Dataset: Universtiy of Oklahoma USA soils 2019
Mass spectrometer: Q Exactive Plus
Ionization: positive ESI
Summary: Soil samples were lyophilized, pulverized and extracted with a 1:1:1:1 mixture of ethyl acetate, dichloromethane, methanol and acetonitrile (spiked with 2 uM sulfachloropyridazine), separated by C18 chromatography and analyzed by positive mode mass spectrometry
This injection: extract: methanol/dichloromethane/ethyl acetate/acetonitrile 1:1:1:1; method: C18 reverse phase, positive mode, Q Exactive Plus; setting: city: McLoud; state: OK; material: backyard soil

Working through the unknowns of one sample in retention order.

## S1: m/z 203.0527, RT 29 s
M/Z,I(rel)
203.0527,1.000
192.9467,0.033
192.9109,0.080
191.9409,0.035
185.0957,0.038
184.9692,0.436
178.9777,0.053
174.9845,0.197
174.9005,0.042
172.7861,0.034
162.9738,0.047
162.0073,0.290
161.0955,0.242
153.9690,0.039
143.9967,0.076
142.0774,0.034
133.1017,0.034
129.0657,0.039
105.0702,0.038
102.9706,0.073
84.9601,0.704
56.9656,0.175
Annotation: Fragments with one fitting formula: 129.0657 C5H9N2O2+, 105.0702 C8H9+. No confident formula. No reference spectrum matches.

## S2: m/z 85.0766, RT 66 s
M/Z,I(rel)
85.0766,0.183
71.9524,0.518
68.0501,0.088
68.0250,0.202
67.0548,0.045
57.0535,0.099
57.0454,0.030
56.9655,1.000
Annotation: Tentative composition C4H9N2+. The call may need more than this one scan.

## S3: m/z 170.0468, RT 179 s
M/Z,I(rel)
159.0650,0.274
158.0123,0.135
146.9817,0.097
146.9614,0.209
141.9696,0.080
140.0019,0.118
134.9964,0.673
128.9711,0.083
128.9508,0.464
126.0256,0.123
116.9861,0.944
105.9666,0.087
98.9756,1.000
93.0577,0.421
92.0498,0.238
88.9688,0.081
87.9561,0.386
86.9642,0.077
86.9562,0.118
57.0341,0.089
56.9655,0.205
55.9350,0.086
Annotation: Likely calcium adduct ion: CaC4H13NO2Na+. Confidence 0.53.

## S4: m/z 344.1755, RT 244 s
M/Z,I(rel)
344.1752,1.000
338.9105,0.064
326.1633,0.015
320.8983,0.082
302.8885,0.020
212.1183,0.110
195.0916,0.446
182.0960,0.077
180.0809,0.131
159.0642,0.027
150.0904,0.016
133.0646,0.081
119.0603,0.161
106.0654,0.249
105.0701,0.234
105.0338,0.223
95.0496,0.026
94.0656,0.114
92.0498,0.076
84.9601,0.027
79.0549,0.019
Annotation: Ranked ion formulas (unconfirmed): C22H22N3O+ 0.83; C14H26N5O3S+ 0.08. The first would be C22H21N3O as [M+H]+. Under C22H22N3O+: fragments: 195.0916 C13H11N2+, 106.0654 C7H8N+, 105.0701 C8H9+. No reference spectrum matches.

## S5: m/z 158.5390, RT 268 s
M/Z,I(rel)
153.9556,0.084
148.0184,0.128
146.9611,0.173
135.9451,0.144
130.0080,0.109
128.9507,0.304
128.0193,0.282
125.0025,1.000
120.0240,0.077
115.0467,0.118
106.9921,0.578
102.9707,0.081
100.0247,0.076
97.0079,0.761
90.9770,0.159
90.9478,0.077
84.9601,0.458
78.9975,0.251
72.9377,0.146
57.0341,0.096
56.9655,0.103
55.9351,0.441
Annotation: No confident formula. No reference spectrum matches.

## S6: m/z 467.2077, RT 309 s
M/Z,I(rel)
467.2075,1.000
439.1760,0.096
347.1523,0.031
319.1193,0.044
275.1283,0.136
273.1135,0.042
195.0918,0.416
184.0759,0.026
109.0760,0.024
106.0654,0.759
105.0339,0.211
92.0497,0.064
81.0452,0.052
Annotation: Precursor loses C2H4 to 439.1760. Fragments with one fitting formula: 106.0654 C7H8N+, 92.0497 C6H6N+, 81.0452 C4H5N2+. Ranked ion formulas (unconfirmed): C28H27N4O3+ 0.15. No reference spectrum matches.

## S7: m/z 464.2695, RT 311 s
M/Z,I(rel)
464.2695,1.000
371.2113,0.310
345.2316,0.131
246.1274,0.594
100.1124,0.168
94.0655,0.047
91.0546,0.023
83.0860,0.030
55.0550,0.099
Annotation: Main product ions: 371.2113 C25H27N2O+, 246.1274 C18H16N+, 100.1124 C6H14N+. Tentative composition C31H34N3O+. Confidence 0.78.

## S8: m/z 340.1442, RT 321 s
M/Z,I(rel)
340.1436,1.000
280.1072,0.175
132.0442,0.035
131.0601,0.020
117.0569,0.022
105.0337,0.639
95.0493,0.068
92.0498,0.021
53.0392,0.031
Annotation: Assigned ions: 105.0337 C7H5O+, 95.0493 C6H7O+. Ion C22H18N3O+, likely [M+H]+ of C22H17N3O; structure open. Confidence 0.88.
